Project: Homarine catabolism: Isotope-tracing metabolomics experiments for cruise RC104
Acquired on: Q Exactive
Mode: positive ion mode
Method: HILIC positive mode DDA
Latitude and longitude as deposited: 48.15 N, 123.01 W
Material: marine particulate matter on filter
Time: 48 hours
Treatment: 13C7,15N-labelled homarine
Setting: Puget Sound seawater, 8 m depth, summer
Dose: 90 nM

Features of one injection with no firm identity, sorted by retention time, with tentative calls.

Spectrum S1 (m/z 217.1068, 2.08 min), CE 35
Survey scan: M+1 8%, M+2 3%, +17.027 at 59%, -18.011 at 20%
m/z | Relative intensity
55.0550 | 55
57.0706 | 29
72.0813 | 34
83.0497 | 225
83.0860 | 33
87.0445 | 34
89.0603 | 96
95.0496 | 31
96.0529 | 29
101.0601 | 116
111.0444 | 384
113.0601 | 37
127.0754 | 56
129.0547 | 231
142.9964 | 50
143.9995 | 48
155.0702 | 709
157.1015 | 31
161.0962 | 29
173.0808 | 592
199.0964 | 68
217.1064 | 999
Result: [M+H]+ of C10H16O5; best candidate, uncertain: Lactone G (AA-DEG), O=C1CCCCC(=O)OCCOCCO1. Estimated probability 0.61.
Ranked candidates for C10H16O5 [M+H]+: Lactone G (AA-DEG), O=C1CCCCC(=O)OCCOCCO1 0.61; not listed 0.39
Peak formulas, by exact mass: 55.0550 = C4H7+; 57.0706 = C4H9+; 83.0497 = C5H7O+; 83.0860 = C6H11+; 87.0445 = C4H7O2+; 89.0603 = C4H9O2+; 95.0496 = C6H7O+; 101.0601 = C5H9O2+; 111.0444 = C6H7O2+; 113.0601 = C6H9O2+; 127.0754 = C7H11O2+; 129.0547 = C6H9O3+; 155.0702 = C8H11O3+; 173.0808 = C8H13O4+; 199.0964 = C10H15O4+; 217.1064 = C10H17O5+ (precursor)

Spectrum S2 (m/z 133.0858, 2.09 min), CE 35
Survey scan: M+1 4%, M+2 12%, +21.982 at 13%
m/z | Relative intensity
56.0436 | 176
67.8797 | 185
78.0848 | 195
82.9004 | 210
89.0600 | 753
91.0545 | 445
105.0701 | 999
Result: By mass alone: 89.0600 C4H9O2+. Possible markers: 89.0600 (polyethylene glycol unit).

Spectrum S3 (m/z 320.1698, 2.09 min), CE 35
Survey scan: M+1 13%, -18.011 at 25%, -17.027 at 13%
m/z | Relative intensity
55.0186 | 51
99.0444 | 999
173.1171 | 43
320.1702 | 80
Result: Likely Tetraethylene glycol diacrylate, C=CC(=O)OCCOCCOCCOCCOC(=O)C=C (C14H22O7, [M+NH4]+). Estimated probability 0.72.
Ranked candidates for C14H22O7 [M+NH4]+: Tetraethylene glycol diacrylate, C=CC(=O)OCCOCCOCCOCCOC(=O)C=C 0.72; not listed 0.28
Peak formulas, by exact mass: 55.0186 = C3H3O+; 99.0444 = C5H7O2+ (piece *CCOC(=O)C=C); 173.1171 = C9H17O3+; 320.1702 = C14H26NO7+ (precursor)

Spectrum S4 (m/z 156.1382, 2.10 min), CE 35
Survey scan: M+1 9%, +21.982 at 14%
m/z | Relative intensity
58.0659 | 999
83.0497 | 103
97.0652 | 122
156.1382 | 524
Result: [M+H]+ of C9H17NO; best candidate, uncertain: Triacetonamine, CC1(C)CC(=O)CC(C)(C)N1. Estimated probability 0.67.
Ranked candidates for C9H17NO [M+H]+: Triacetonamine, CC1(C)CC(=O)CC(C)(C)N1 0.67; not listed 0.33
Peak formulas, by exact mass: 58.0659 = C3H8N+; 83.0497 = C5H7O+; 97.0652 = C6H9O+; 156.1382 = C9H18NO+ (precursor)

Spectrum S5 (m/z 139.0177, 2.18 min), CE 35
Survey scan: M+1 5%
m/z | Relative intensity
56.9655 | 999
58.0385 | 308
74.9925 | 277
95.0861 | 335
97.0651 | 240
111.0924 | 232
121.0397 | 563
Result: No confident match or formula.

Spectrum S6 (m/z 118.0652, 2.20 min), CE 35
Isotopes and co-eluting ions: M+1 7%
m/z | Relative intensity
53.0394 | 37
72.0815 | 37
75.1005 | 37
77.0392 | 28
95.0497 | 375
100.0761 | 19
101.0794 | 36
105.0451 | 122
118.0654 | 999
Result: Tentative composition C8H8N+.

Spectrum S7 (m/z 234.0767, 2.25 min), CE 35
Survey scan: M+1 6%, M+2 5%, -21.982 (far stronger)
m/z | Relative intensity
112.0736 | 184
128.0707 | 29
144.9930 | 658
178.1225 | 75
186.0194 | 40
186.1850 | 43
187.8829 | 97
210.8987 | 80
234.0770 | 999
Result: [M+Na]+ of C7H17NO4S; best candidate, uncertain: C[N+](C)(CCO)CCCS(=O)(=O)[O-]. Class: Organic sulfonic acids and derivatives. Estimated probability 0.54.
Ranked candidates for C7H17NO4S [M+Na]+: C[N+](C)(CCO)CCCS(=O)(=O)[O-] 0.54; not listed 0.46
Peak formulas, by exact mass: 112.0736 = C4H11NNaO+; 128.0707 = C6H10NO2+; 144.9930 = C3H6NaO3S+; 234.0770 = C7H17NNaO4S+ (precursor)

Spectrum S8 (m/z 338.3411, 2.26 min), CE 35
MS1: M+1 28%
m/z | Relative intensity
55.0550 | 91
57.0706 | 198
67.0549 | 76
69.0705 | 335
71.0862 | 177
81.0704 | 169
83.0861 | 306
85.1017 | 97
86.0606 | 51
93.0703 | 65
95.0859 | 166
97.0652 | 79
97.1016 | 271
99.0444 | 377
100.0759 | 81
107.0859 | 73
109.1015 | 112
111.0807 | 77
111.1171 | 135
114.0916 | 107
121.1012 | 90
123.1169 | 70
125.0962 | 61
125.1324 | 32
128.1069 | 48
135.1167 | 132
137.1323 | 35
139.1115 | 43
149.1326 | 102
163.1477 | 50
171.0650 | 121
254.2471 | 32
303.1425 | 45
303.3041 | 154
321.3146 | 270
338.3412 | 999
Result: Composition C22H44NO+; not identified further. Estimated probability 1.00.
Peak formulas, by exact mass: 55.0550 = C4H7+; 57.0706 = C4H9+; 67.0549 = C5H7+; 69.0705 = C5H9+; 71.0862 = C5H11+; 81.0704 = C6H9+; 83.0861 = C6H11+; 85.1017 = C6H13+; 86.0606 = C4H8NO+; 93.0703 = C7H9+; 95.0859 = C7H11+; 97.0652 = C6H9O+; 97.1016 = C7H13+; 100.0759 = C5H10NO+; 107.0859 = C8H11+; 109.1015 = C8H13+; 111.0807 = C7H11O+; 111.1171 = C8H15+; 114.0916 = C6H12NO+; 121.1012 = C9H13+; 123.1169 = C9H15+; 125.0962 = C8H13O+; 125.1324 = C9H17+; 128.1069 = C7H14NO+; 135.1167 = C10H15+; 137.1323 = C10H17+; 139.1115 = C9H15O+; 149.1326 = C11H17+; 163.1477 = C12H19+; 338.3412 = C22H44NO+ (precursor)

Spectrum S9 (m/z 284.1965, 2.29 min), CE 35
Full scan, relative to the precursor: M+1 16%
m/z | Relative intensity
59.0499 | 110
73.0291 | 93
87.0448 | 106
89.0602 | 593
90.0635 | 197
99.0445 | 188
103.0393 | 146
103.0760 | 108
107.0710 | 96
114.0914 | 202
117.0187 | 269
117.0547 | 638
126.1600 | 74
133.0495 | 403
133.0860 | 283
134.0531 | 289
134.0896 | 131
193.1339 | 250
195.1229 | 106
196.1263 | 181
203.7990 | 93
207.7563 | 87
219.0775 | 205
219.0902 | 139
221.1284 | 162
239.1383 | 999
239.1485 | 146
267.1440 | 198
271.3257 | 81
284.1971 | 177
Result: Tentative composition C14H26N3O3+. A better scan would help confirm this.

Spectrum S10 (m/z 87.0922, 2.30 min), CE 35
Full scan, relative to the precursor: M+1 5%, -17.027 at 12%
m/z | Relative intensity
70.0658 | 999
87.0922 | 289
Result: Likely formula C4H10N2 ([M+H]+, ion C4H11N2+). Estimated probability 0.85.
Ranked candidates for C4H10N2 [M+H]+: 2-methylprop-1-ene-1,1-diamine, CC(C)=C(N)N 0.11; 1-imino-2-methylpropan-2-amine, CC(C)(N)C=N 0.04; but-3-ene-1,1-diamine, C=CCC(N)N 0.04; 2-(methylideneamino)propan-2-amine, C=NC(C)(C)N 0.04; pyrrolidin-3-amine, NC1CCNC1 0.03; not listed 0.74
Peak formulas, by exact mass: 70.0658 = C4H8N+; 87.0922 = C4H11N2+ (precursor)

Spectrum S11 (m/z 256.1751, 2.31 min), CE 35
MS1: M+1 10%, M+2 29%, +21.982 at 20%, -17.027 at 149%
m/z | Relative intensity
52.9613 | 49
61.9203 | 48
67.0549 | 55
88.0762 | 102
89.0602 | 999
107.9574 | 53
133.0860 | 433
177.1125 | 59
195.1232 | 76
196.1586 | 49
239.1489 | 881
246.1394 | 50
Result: Likely pentaethylene glycol, OCCOCCOCCOCCOCCO (C10H22O6, [M+NH4]+). Class: Organooxygen compounds. Estimated probability 0.90.
Ranked candidates for C10H22O6 [M+NH4]+: pentaethylene glycol, OCCOCCOCCOCCOCCO 0.90; not listed 0.10
Peak formulas, by exact mass: 67.0549 = C5H7+; 89.0602 = C4H9O2+ (piece *CCOCCO); 133.0860 = C6H13O3+ (piece *CCOCCOCCO); 177.1125 = C8H17O4+ (piece *CCOCCOCCOCCO); 195.1232 = C8H19O5+ (piece *OCCOCCOCCOCCO); 239.1489 = C10H23O6+

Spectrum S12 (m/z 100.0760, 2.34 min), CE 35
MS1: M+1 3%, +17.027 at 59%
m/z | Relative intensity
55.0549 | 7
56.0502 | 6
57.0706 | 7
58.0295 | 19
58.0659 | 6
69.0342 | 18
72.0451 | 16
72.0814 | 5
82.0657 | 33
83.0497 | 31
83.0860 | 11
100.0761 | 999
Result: Likely formula C5H9NO ([M+H]+, ion C5H10NO+). Estimated probability 0.86.
Ranked candidates for C5H9NO [M+H]+: Butyl isocyanate, CCCCN=C=O 0.16; 4-ethylazetidin-2-one, CCC1CC(=O)N1 0.07; not listed 0.77
Peak formulas, by exact mass: 55.0549 = C4H7+; 56.0502 = C3H6N+; 57.0706 = C4H9+; 58.0295 = C2H4NO+; 58.0659 = C3H8N+; 69.0342 = C4H5O+; 72.0451 = C3H6NO+; 72.0814 = C4H10N+; 82.0657 = C5H8N+; 83.0497 = C5H7O+; 100.0761 = C5H10NO+ (precursor)

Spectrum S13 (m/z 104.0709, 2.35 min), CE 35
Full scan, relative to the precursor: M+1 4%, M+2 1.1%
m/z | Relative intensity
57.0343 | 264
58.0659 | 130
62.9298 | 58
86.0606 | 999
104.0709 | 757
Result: Likely 3-aminoisobutanoic acid, CC(CN)C(=O)O (C4H9NO2, [M+H]+). Estimated probability 0.80.
Ranked candidates for C4H9NO2 [M+H]+: 3-aminoisobutanoic acid, CC(CN)C(=O)O 0.80; not listed 0.20
Peak formulas, by exact mass: 57.0343 = C3H5O+; 58.0659 = C3H8N+; 86.0606 = C4H8NO+; 104.0709 = C4H10NO2+ (precursor)

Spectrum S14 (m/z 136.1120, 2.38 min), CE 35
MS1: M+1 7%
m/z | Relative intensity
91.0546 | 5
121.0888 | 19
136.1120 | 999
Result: Composition C9H14N+; not identified further. A better scan would help confirm this. Estimated probability 0.98.
Peak formulas, by exact mass: 91.0546 = C7H7+; 121.0888 = C8H11N+•; 136.1120 = C9H14N+ (precursor)

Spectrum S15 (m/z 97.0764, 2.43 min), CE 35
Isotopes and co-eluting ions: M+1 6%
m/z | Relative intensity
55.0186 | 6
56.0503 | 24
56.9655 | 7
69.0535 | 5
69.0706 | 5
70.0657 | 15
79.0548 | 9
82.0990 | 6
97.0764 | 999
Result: Neutral losses: HCN to 70.0657. By mass alone: 70.0657 C4H8N+. Possible markers: 70.0657 (proline immonium).

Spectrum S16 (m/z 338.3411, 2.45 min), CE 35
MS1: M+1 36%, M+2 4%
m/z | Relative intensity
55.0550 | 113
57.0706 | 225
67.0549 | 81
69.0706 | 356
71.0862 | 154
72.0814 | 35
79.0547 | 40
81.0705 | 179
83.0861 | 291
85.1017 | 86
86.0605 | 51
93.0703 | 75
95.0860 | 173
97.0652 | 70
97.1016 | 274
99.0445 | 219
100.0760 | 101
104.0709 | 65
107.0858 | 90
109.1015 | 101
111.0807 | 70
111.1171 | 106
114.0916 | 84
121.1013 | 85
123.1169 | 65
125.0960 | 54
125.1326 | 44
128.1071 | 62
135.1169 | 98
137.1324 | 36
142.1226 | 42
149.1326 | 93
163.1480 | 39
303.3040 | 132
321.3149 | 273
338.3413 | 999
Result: Likely formula C22H43NO ([M+H]+, ion C22H44NO+). Class: Fatty Acyls. Estimated probability 0.93.
Peak formulas, by exact mass: 55.0550 = C4H7+; 57.0706 = C4H9+; 67.0549 = C5H7+; 69.0706 = C5H9+; 71.0862 = C5H11+; 72.0814 = C4H10N+; 79.0547 = C6H7+; 81.0705 = C6H9+; 83.0861 = C6H11+; 85.1017 = C6H13+; 86.0605 = C4H8NO+; 93.0703 = C7H9+; 95.0860 = C7H11+; 97.0652 = C6H9O+; 97.1016 = C7H13+; 100.0760 = C5H10NO+; 107.0858 = C8H11+; 109.1015 = C8H13+; 111.0807 = C7H11O+; 111.1171 = C8H15+; 114.0916 = C6H12NO+; 121.1013 = C9H13+; 123.1169 = C9H15+; 125.0960 = C8H13O+; 125.1326 = C9H17+; 128.1071 = C7H14NO+; 135.1169 = C10H15+; 137.1324 = C10H17+; 142.1226 = C8H16NO+; 149.1326 = C11H17+; 163.1480 = C12H19+; 321.3149 = C22H41O+; 338.3413 = C22H44NO+ (precursor)
